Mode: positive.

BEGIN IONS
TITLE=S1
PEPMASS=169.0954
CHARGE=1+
70.065 100 C4H8N+ loss of C4H5NO2
68.050 28 C4H6N+
85.982 12
84.079 9
80.049 8 C5H6N+ loss of C3H7NO2
95.061 8 C5H7N2+ loss of C3H6O2
55.933 8
69.055 7
83.036 6
96.079 6
100.073 6
60.984 5
86.059 3
57.019 3
END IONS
Likely formula C8H12N2O2 ([M+H]+, ion C8H13N2O2+). This scan alone may not settle the call. Observed at 35 s.

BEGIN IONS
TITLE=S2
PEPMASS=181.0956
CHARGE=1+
181.097 100 C9H13N2O2+ precursor
125.071 10 C6H9N2O+ loss of C3H4O
70.067 4
79.038 3
84.047 2
122.060 2 C7H8NO+ loss of C2H5NO
110.097 2 C7H12N+ loss of C2HNO2
116.928 2
99.094 2
157.133 2
72.081 2 C4H10N+
141.009 1
122.095 1 C8H12N+ loss of CHNO2
139.130 1
END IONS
The ion is C9H13N2O2+. This scan alone may not settle the call. Observed at 33 s.

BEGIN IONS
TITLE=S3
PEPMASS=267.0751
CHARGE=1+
267.078 100 C10H16N2NaO3S+ precursor
203.078 29 C9H12N2NaO2+ loss of CH4OS
176.049 6 C8H11NNaS+ loss of C2H5NO3
234.878 5
240.989 5
225.031 5 C7H10N2NaO3S+ loss of C3H6
150.874 5
224.031 4
223.013 4 C7H8N2NaO3S+ loss of C3H8
205.091 4
219.986 4
202.879 3
239.093 3
210.961 2
END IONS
Tentative composition C10H16N2NaO3S+. This scan alone may not settle the call. Observed at 34 s.
Possible structures for C10H16N2O3S [M+Na]+ (probability): Cyclo(L-Pro-OMet), C[S+]([O-])CCC1NC(=O)C2CCCN2C1=O (0.26); other (0.74)

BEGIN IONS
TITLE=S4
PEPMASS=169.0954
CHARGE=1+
70.065 100 C4H8N+ loss of C4H5NO2
86.060 11 C4H8NO+ loss of C4H5NO
68.047 11
152.066 10
72.044 8 C3H6NO+ loss of C5H7NO
124.078 6
125.107 5 C7H13N2+ loss of CO2
126.038 5
141.106 4
169.095 4 C8H13N2O2+ precursor
71.068 3
98.050 3
56.964 3
96.085 3
END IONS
Likely formula C8H12N2O2 ([M+H]+, ion C8H13N2O2+). This scan alone may not settle the call. Observed at 35 s.
Possible structures for C8H12N2O2 [M+H]+ (probability): Cyclo(-Ala-Pro), CC1N=C(O)C2CCCN2C1=O (0.36); N-prop-2-enoylpyrrolidine-2-carboxamide, C=CC(=O)NC(=O)C1CCCN1 (0.07); other (0.57)

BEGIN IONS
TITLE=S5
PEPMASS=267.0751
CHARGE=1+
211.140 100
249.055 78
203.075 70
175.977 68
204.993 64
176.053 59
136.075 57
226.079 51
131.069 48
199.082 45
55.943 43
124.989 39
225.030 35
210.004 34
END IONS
Tentative composition C10H16N2NaO3S+. This scan alone may not settle the call. Observed at 35 s.

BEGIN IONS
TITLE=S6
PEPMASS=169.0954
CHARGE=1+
169.096 100 C8H13N2O2+ precursor
70.065 28 C4H8N+ loss of C4H5NO2
141.102 17 C7H13N2O+ loss of CO
84.041 14
127.042 11
128.892 9
153.061 8
125.070 6 C6H9N2O+ loss of C2H4O
124.892 5
142.104 5
85.040 4 C3H5N2O+ loss of C5H8O
112.076 4 C6H10NO+ loss of C2H3NO
142.069 3
152.067 2
END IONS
Tentative composition C8H13N2O2+. Observed at 35 s.
Possible structures for C8H12N2O2 [M+H]+ (probability): Cyclo(-Ala-Pro), CC1N=C(O)C2CCCN2C1=O (0.17); other (0.83)

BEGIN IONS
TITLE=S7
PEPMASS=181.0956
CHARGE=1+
181.097 100 C9H13N2O2+ precursor
84.044 66 C4H6NO+ loss of C5H7NO
125.068 59
82.064 45 C5H8N+ loss of C4H5NO2
70.066 44 C4H8N+
99.091 35 C5H11N2+ loss of C4H2O2
155.117 31
83.052 29
153.098 20
56.050 17 C3H6N+
56.967 14
124.021 13
58.066 12 C3H8N+
101.072 7 C4H9N2O+ loss of C5H4O
END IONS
The ion is C9H13N2O2+. This scan alone may not settle the call. Observed at 33 s.

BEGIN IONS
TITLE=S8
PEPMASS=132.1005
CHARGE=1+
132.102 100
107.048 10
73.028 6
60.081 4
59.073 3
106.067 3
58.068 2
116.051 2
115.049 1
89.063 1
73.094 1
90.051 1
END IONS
The ion is C6H14NO2+. This scan alone may not settle the call. Observed at 37 s.

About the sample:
Species: Antarctic bacteria
Instrument: Agilent QTOF
Preparation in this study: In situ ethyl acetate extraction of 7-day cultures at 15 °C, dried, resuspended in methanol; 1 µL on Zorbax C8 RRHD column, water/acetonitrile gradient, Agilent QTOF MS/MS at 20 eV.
Medium: CGA
Treatment: untreated control
Dataset: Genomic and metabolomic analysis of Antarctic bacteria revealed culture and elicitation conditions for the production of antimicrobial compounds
